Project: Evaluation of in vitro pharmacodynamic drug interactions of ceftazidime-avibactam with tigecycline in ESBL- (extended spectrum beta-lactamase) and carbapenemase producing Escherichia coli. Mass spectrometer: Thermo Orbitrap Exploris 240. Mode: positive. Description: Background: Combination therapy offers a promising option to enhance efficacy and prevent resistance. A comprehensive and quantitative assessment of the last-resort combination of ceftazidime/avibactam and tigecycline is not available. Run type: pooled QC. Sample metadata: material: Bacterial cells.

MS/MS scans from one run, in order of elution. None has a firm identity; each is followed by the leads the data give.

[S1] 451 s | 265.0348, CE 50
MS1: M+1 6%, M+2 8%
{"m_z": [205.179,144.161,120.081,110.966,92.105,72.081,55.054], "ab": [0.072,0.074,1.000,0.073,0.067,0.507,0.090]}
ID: By mass alone: 55.054 C4H7+.

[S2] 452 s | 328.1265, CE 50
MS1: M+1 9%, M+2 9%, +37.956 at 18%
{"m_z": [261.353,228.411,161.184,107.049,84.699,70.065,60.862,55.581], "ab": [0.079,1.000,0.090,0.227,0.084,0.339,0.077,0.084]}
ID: Ion formula C12H23KN3O5+; adduct and structure open. Another ion of the same compound would help confirm this. Some main peaks are unassigned, so the spectrum may be mixed.

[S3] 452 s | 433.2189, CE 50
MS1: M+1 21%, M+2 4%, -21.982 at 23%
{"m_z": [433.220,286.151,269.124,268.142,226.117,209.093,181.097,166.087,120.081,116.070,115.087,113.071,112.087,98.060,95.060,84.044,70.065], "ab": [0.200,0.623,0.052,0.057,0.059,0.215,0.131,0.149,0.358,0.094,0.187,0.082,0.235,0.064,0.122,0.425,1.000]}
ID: Likely formula C20H28N6O5 ([M+H]+, ion C20H29N6O5+). Class: Polypeptides.
Ranked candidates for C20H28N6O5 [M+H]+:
  0.13 N=C(N)NCCCC(NC(=O)C1CCC(=O)N1)C(=O)NC(Cc1ccccc1)C(=O)O (in silico)
  0.87 not listed

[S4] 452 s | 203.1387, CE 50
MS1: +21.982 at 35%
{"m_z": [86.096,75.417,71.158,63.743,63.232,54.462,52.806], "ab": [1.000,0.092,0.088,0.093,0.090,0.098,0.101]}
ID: Likely formula C9H18N2O3 ([M+H]+, ion C9H19N2O3+). A better scan would help confirm this.
Ranked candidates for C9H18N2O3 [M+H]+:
  0.22 Ala-Ile, CCC(C)C(NC(=O)C(C)N)C(=O)O
  0.04 Ala-Leu, CC(C)CC(NC(=O)C(C)N)C(=O)O
  0.74 not listed

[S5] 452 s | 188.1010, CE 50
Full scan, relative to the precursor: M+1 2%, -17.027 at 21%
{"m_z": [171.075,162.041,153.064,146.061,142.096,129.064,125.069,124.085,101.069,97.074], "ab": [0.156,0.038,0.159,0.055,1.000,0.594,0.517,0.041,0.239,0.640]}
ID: Losses from the precursor: NH3 to 171.075, H2O + NH3 to 153.064, CH2O2 to 142.096.

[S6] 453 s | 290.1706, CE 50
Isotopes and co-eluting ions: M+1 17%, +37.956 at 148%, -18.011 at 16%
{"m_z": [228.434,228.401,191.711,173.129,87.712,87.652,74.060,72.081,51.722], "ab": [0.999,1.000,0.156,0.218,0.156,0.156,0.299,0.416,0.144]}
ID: Ion formula C12H24N3O5+; adduct and structure open. Some main peaks are unassigned, so the spectrum may be mixed.

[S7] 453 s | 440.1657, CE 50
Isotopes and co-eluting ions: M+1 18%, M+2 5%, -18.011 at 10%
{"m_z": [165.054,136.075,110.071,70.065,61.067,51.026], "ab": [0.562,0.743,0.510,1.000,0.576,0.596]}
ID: Ion formula probably C19H26N3O9+. A better scan would help confirm this.

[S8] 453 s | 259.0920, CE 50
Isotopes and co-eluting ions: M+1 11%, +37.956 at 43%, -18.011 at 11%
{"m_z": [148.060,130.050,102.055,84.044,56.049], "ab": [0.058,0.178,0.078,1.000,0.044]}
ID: Tentatively Glu-glu, NC(CCC(=O)O)C(=O)NC(CCC(=O)O)C(=O)O or a related isomer (C10H16N2O7, [M+H-H2O]+).
Ranked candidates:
  0.33 Glu-glu, NC(CCC(=O)O)C(=O)NC(CCC(=O)O)C(=O)O as [M+H-H2O]+
  0.17 PyroGlu-Glu, O=C(O)CCC(NC(=O)C1CCC(=O)N1)C(=O)O as [M+H]+
  0.08 .gamma.-Glutamyl-L-glutamic Acid, NC(CCC(=O)NC(CCC(=O)O)C(=O)O)C(=O)O as [M+H-H2O]+
  0.42 not listed

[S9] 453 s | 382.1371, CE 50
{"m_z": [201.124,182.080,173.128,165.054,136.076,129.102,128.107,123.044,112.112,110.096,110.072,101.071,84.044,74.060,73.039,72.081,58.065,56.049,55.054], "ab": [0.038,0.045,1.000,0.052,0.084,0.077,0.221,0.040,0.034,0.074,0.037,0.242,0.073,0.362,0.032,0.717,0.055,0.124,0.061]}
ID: Tentatively Pro-Val-Glu, CC(C)C(NC(=O)C1CCCN1)C(=O)NC(CCC(=O)O)C(=O)O or a related isomer (C15H25N3O6, [M+K]+). Another ion of the same compound would help confirm this. The spectrum may be mixed.

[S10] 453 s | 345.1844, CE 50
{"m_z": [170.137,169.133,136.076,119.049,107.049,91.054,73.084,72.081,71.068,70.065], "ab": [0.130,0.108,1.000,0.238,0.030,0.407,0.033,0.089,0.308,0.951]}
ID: Likely formula C15H25N3O6 ([M+H]+, ion C15H26N3O6+). The selected precursor is its M+1 isotope peak. The spectrum may be mixed.

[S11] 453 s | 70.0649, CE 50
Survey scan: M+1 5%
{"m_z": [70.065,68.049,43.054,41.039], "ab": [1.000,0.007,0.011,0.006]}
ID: Ion formula C4H8N+; adduct and structure open. Possibly formed in the source.

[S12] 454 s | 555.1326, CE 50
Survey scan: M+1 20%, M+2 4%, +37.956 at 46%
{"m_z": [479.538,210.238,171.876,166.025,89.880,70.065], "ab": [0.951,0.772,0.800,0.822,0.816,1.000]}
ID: Ion formula probably C20H28KN4O12+. Another ion of the same compound would help confirm this. Some main peaks are unassigned, so the spectrum may be mixed.

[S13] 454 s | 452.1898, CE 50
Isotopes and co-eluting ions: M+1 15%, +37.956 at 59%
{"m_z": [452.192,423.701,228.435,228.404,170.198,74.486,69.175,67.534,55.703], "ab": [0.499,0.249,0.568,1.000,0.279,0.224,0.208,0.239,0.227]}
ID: Ion formula C18H31KN5O6+; adduct and structure open. Another ion of the same compound would help confirm this. Some main peaks are unassigned, so the spectrum may be mixed.

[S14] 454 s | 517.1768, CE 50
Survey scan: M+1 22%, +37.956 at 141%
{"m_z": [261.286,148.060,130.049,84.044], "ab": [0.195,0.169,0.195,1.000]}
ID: Ion formula probably C20H29N4O12+.
Ranked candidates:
  0.17 PyroGlu-Glu, O=C(O)CCC(NC(=O)C1CCC(=O)N1)C(=O)O as [2M+H]+
  0.10 O=C(O)CCC(NC(=O)C(CCC(=O)O)NC(=O)C(CCC(=O)O)NC(=O)C1CCC(=O)N1)C(=O)O as [M+H]+ (in silico)
  0.73 not listed

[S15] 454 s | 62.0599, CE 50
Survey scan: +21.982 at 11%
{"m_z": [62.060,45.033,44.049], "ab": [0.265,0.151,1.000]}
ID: C2H7NO, seen as [M+H]+; assigned to Ethanolamine, NCCO. Class: Organonitrogen compounds.
Ranked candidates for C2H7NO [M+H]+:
  0.94 Ethanolamine, NCCO
  0.06 not listed
